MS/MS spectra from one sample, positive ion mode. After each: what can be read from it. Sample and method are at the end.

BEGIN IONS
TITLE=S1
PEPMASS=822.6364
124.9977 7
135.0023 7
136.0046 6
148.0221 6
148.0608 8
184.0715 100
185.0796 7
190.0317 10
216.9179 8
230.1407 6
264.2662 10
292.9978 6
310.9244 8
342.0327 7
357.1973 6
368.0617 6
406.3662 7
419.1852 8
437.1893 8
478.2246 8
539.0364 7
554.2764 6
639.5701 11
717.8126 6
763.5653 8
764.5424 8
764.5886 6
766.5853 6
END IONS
Tentative composition C48H89NO7P+. Retention 513 s.

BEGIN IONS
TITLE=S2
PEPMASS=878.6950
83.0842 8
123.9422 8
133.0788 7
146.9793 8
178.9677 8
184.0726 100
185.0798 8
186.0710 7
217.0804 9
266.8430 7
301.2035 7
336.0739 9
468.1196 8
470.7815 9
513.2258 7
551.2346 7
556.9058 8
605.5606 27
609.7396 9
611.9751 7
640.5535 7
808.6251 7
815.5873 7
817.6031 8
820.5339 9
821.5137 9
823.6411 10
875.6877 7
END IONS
Tentative composition C52H97NO7P+. (p = 0.57). Retention 531 s.
Peak assignments: 823.6411 C48H90NO7P+•; 808.6251 C47H87NO7P+ loss of C5H10; 605.5606 C36H78O4P+; 185.0798 C9H13O4+; 184.0726 C5H15NO4P+

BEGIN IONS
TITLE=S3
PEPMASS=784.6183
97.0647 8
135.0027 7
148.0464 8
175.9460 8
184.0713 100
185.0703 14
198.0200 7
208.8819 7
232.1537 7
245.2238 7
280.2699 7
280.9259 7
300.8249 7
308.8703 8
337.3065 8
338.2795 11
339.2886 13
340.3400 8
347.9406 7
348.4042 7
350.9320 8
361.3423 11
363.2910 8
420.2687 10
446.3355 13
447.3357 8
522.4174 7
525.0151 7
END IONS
Tentative composition C45H87NO7P+. Retention 547 s.

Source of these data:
Organism: Homo sapiens
Mass spectrometer: maXis
Sample: material: mouth rinse; method: C18 reversed-phase, positive ESI, maXis qTOF
Title: Cross Sectional CF Sputum Samples
